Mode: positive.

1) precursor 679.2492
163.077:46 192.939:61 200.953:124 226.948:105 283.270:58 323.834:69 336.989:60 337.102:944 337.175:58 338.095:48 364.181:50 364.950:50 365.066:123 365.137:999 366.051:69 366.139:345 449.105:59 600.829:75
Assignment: No formula scored well. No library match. RT = 9.9 min

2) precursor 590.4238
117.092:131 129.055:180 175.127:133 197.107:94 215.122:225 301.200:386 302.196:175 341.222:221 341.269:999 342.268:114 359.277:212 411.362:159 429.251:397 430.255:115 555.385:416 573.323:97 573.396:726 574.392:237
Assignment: Ion formula probably C31H60NO9+. A better scan would help confirm this. (p = 0.82). RT = 7.5 min.
Peaks: 117.092: C6H13O2+; 129.055: C6H9O3+; 301.200: C16H29O5+; 302.196: C15H28NO5+; 341.269: C20H37O4+; 342.268: C19H36NO4+; 359.277: C20H39O5+; 411.362: C29H47O+; 555.385: C31H55O8+ (loss of H2O + NH3); 573.396: C31H57O9+ (loss of NH3); 574.392: C30H56NO9+ (loss of CH4)

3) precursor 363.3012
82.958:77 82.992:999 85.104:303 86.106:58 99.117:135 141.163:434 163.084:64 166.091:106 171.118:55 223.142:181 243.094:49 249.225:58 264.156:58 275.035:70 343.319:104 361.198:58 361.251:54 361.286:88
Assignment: Fragments with one fitting formula: 141.163 C10H21+, 99.117 C7H15+. No formula scored well. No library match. RT = 8.3 min

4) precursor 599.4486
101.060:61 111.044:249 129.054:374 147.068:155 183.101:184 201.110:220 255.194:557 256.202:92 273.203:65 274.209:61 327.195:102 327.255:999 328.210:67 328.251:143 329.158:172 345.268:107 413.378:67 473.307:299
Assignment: Likely formula C34H62O8 ([M+H]+, ion C34H63O8+). A better scan would help confirm this. (p = 0.80). RT = 8.8 min.
Peaks: 101.060: C5H9O2+; 111.044: C6H7O2+; 129.054: C6H9O3+; 183.101: C10H15O3+; 201.110: C10H17O4+; 255.194: C15H27O3+; 273.203: C15H29O4+; 327.195: C21H27O3+; 327.255: C19H35O4+; 329.158: C16H25O7+; 473.307: C25H45O8+

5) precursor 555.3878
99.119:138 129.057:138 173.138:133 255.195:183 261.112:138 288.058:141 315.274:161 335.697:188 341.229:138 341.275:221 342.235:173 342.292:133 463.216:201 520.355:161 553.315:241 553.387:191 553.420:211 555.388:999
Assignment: Ion formula probably C31H55O8+. Another ion of the same compound would help confirm this. Much of the strong signal is not assigned to this ion. RT = 7.5 min

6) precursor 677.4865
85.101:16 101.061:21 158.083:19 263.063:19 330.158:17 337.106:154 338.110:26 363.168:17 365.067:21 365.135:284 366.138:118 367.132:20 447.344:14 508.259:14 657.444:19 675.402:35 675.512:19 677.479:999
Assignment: Fragments with one fitting formula: 101.061 C5H9O2+, 85.101 C6H13+. No formula scored well. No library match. RT = 7.2 min

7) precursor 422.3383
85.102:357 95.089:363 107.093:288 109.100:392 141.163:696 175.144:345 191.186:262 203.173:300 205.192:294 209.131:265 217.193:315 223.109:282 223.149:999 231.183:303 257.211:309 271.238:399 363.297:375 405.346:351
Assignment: Fragments with one fitting formula: 141.163 C10H21+, 85.102 C6H13+. No formula scored well. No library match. RT = 8.3 min

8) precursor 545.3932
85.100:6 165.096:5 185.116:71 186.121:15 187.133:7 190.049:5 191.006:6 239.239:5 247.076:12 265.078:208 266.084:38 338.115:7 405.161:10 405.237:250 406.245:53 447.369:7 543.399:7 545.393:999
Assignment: Tentative formulas, best first: C32H53N2O5+ 0.29. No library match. RT = 8.8 min

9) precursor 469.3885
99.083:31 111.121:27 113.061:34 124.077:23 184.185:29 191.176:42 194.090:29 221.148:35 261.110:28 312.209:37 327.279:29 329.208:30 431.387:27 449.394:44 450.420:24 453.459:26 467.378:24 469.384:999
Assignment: Ion formula probably C26H54NaO5+. Another ion of the same compound would help confirm this. RT = 8.6 min

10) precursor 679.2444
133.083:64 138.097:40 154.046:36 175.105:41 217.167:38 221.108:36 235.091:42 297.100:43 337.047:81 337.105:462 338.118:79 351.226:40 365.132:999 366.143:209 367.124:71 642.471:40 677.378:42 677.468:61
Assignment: No formula scored well. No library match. RT = 7.3 min

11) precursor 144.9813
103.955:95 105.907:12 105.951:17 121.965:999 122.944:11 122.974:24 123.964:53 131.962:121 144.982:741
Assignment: Reads as inorganic or metal-containing ion. (p = 0.80). RT = 9.9 min

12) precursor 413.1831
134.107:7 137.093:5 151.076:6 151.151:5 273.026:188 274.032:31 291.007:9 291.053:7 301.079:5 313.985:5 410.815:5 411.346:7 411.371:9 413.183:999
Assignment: Tentatively Isodecyl diphenyl phosphate, CC(C)CCCCCCCOP(=O)(Oc1ccccc1)Oc1ccccc1 (C22H31O4P, [M+Na]+). A better scan would help confirm this. (p = 0.52). RT = 7.4 min.
Chance of each structure for C22H31O4P [M+Na]+: Isodecyl diphenyl phosphate, CC(C)CCCCCCCOP(=O)(Oc1ccccc1)Oc1ccccc1: 52%; decyl diphenyl phosphate, CCCCCCCCCCOP(=O)(Oc1ccccc1)Oc1ccccc1: 8%; something else: 40%
Peaks: 273.026: C12H11NaO4P+; 413.183: precursor

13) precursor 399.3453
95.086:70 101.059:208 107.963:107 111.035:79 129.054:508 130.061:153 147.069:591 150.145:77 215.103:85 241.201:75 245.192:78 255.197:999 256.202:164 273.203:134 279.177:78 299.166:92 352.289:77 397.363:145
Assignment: Ion formula probably C24H47O4+. Likely class: Fatty Acyls. (p = 0.78). RT = 8.8 min.
Chance of each structure for C24H46O4 [M+H]+: bis(7-methyloctyl) hexanedioate, CC(C)CCCCCCOC(=O)CCCCC(=O)OCCCCCCC(C)C: 4%; 6-octadecoxy-6-oxohexanoic acid, CCCCCCCCCCCCCCCCCCOC(=O)CCCCC(=O)O: 3%; bis(3,5,5-trimethylhexyl) hexanedioate, CC(CCOC(=O)CCCCC(=O)OCCC(C)CC(C)(C)C)CC(C)(C)C: 3%; something else: 90%
Peaks: 95.086: C7H11+; 101.059: C5H9O2+; 129.054: C6H9O3+; 255.197: C15H27O3+; 273.203: C15H29O4+

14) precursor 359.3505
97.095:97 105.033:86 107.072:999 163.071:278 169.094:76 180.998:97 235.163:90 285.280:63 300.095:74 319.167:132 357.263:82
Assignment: Ion formula probably C22H47O3+. A better scan would help confirm this. Much of the strong signal is not assigned to this ion. RT = 8.6 min

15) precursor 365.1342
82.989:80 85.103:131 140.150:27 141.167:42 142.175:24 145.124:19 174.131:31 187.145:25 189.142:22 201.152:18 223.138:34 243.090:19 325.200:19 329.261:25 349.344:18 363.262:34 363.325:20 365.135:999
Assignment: Ion formula probably C20H22NaO5+. Another ion of the same compound would help confirm this. RT = 8.0 min

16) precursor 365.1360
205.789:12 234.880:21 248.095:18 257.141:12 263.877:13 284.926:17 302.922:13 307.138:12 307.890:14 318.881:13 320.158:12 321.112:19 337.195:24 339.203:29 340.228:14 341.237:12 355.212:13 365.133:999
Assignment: Ion formula probably C20H22NaO5+. Another ion of the same compound would help confirm this. RT = 10.0 min

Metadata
Source: Homo sapiens
Instrument: maXis
Preparation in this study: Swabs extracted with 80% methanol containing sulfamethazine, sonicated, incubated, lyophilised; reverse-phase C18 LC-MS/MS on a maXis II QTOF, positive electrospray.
Treatment: decomposition of donor body outdoors
Material: skin swab
Clinical group: deceased
Extract: 80% methanol
Method: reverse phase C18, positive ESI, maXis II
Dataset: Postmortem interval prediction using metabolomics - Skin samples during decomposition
